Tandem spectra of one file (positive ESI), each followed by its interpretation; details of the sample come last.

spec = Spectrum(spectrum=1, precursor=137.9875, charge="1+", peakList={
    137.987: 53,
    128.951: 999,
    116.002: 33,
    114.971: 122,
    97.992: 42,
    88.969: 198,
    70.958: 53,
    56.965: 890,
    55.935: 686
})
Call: Reads as inorganic or metal-containing ion. (p = 0.80). RT 4.4 min.

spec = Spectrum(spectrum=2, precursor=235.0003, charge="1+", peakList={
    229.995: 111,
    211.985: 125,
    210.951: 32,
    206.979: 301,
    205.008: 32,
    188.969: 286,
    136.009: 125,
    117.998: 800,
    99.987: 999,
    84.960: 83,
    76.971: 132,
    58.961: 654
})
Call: Reads as inorganic or metal-containing ion. (p = 0.80). RT 4.4 min.

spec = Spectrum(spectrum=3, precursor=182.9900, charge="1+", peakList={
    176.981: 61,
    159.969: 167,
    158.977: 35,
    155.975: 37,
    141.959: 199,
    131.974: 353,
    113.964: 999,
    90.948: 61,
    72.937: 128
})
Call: Reads as inorganic or metal-containing ion. (p = 0.80). RT 4.3 min.

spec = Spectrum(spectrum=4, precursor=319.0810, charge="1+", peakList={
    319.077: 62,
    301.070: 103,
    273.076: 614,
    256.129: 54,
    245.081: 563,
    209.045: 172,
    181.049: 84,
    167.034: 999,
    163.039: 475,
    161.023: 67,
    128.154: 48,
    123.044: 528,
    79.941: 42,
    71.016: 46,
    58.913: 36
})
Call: Tentatively COc1cc(O)c2c(c1)OC(c1ccc(O)c(O)c1)C(O)C2=O (C16H14O7, [M+H]+). (p = 0.57). RT 4.5 min.
Peaks:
  301.070: C16H13O6+ (H2O lost)
  273.076: C15H13O5+ (CH2O2 lost)
  245.081: C14H13O4+ (C2H2O3 lost)
  209.045: C10H9O5+ (C6H6O2 lost)
  181.049: C9H9O4+ (C7H6O3 lost)
  167.034: C8H7O4+ (C8H8O3 lost)
  163.039: C9H7O3+ (C7H8O4 lost)
  161.023: C9H5O3+ (C7H10O4 lost)
  123.044: C7H7O2+ (C9H8O5 lost)
Possible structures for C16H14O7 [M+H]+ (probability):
  COc1cc(O)c2c(c1)OC(c1ccc(O)c(O)c1)C(O)C2=O: 57%
  Cc1c(O)cc2c(c1O)C(=O)C(O)C(c1ccc(O)c(O)c1)O2: 11%
  Cc1c(O)cc(O)c2c1OC(c1ccc(O)c(O)c1)C(O)C2=O: 5%
  none of these: 27%

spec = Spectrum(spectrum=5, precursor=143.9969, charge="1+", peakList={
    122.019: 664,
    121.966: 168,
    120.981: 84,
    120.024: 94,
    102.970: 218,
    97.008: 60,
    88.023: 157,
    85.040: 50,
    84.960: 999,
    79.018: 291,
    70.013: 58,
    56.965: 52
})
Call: Reads as inorganic or metal-containing ion. This scan alone may not settle the call. (p = 0.78). RT 4.6 min.

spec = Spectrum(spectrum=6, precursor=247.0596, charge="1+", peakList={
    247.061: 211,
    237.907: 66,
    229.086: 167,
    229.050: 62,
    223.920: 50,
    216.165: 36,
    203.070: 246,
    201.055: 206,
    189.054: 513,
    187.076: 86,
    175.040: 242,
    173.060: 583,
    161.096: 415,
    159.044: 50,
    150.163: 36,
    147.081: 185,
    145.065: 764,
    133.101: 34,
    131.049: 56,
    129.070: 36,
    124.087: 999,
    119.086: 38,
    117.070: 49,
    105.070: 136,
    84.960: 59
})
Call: Ion C13H11O5+, likely [M+H]+ of C13H10O5; structure open. This scan alone may not settle the call. (p = 0.74). RT 4.4 min.
Peaks:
  247.061: C13H11O5+ (precursor)
  229.050: C13H9O4+ (H2O lost)
  203.070: C12H11O3+ (CO2 lost)
  201.055: C12H9O3+ (CH2O2 lost)
  189.054: C11H9O3+ (C2H2O2 lost)
  175.040: C10H7O3+ (C3H4O2 lost)
  173.060: C11H9O2+ (C2H2O3 lost)
  159.044: C10H7O2+ (C3H4O3 lost)
  147.081: C10H11O+ (C3O4 lost)
  145.065: C10H9O+ (C3H2O4 lost)
  131.049: C9H7O+ (C4H4O4 lost)
  117.070: C9H9+ (C4H2O5 lost)
Possible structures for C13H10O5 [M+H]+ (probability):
  O=C1OCC2C(=O)c3cc4c(cc3CC12)OCO4: 21%
  O=C1OCC2C3OC(c4cc5c(cc43)OCO5)C12: 19%
  none of these: 60%

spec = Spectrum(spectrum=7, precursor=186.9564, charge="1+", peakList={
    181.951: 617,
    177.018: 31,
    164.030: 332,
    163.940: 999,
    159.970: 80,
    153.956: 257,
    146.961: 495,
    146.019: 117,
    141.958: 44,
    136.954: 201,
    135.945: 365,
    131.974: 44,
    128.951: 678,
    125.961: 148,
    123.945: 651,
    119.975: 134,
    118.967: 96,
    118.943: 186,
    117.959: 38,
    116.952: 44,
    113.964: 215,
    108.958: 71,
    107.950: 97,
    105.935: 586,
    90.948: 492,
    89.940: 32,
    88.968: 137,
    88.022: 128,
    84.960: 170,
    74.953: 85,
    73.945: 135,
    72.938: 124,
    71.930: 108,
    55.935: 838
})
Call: Reads as inorganic or metal-containing ion. (p = 0.80). RT 4.6 min.

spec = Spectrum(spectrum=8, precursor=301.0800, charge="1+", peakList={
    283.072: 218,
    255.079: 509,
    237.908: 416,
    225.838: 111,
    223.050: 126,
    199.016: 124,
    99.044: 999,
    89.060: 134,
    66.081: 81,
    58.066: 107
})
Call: By mass alone: 99.044 C5H7O2+, 89.060 C4H9O2+, 58.066 C3H8N+. RT 4.5 min.

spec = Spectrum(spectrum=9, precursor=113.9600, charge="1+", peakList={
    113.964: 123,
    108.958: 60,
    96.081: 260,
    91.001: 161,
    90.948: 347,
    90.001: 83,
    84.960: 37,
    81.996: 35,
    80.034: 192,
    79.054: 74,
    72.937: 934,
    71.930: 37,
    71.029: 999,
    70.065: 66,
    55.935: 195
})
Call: Unknown. RT 4.6 min.

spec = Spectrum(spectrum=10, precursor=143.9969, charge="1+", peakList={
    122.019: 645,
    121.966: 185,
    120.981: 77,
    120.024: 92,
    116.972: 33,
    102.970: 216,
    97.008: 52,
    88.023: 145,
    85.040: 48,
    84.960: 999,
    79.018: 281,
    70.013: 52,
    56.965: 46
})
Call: Reads as inorganic or metal-containing ion. This scan alone may not settle the call. (p = 0.78). RT 4.4 min.

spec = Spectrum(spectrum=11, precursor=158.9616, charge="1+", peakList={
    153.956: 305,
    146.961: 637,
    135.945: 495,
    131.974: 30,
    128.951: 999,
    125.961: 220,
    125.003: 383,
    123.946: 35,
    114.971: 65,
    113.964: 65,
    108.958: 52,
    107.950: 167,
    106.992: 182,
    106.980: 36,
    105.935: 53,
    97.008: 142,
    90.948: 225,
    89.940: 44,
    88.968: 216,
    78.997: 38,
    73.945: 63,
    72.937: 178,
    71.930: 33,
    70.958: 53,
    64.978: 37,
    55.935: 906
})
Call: Reads as inorganic or metal-containing ion. (p = 0.80). RT 4.3 min.

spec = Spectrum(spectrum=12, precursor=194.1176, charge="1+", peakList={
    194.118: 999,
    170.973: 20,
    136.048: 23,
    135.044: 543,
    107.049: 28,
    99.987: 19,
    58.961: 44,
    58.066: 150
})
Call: Tentatively (4-carboxyphenyl)methyl-trimethylazanium, C[N+](C)(C)Cc1ccc(C(=O)O)cc1 (C11H16NO2, [M]+). (p = 0.57). RT 4.4 min.
Peaks:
  194.118: C11H16NO2+ (precursor)
  135.044: C8H7O2+ (C3H9N lost)
  107.049: C7H7O+ (C4H9NO lost)
  58.066: C3H8N+ (C8H8O2 lost)
Possible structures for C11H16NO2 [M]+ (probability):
  (4-carboxyphenyl)methyl-trimethylazanium, C[N+](C)(C)Cc1ccc(C(=O)O)cc1: 57%
  (3-carboxyphenyl)methyl-trimethylazanium, C[N+](C)(C)Cc1cccc(C(=O)O)c1: 6%
  none of these: 37%

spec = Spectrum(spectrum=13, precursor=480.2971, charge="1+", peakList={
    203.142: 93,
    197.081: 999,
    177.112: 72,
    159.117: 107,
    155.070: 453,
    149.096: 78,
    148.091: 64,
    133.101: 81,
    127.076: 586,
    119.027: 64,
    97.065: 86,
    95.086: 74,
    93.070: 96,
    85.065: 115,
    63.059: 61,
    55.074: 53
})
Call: Tentative composition C26H42NO7+. (p = 0.90). RT 4.3 min.
Peaks:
  203.142: C14H19O+
  197.081: C10H13O4+
  159.117: C12H15+
  155.070: C8H11O3+
  149.096: C10H13O+
  133.101: C10H13+
  127.076: C7H11O2+
  97.065: C6H9O+
  95.086: C7H11+
  93.070: C7H9+
  85.065: C5H9O+

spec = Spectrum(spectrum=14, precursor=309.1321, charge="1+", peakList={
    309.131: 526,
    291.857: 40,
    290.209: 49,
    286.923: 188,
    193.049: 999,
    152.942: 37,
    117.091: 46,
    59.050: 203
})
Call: By mass alone: 59.050 C3H7O+. Formula candidates: C16H21O6+, score 0.22. RT 4.5 min.

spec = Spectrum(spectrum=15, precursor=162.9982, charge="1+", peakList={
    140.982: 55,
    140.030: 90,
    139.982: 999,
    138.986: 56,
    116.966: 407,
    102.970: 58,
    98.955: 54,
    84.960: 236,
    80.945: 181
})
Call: Reads as inorganic or metal-containing ion. (p = 0.80). RT 4.5 min.

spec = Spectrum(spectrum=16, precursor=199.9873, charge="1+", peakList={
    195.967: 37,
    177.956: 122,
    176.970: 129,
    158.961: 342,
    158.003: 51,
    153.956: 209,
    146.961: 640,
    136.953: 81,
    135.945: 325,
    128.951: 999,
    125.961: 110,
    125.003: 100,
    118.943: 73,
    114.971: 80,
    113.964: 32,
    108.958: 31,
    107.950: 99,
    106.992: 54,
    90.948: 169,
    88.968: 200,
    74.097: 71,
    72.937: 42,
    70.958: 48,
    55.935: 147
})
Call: Reads as inorganic or metal-containing ion. (p = 0.80). RT 4.3 min.

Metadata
Instrument: Q-Exactive plus
Study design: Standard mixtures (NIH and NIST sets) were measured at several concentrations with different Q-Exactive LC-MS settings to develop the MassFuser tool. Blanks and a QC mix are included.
Method: MS1 resolution 17K, TOP8
Material: NIH standard mixture
Run type: standard
Dose: concentration level 2
Project: MassFuser evaluation - NIH and NIST datasets
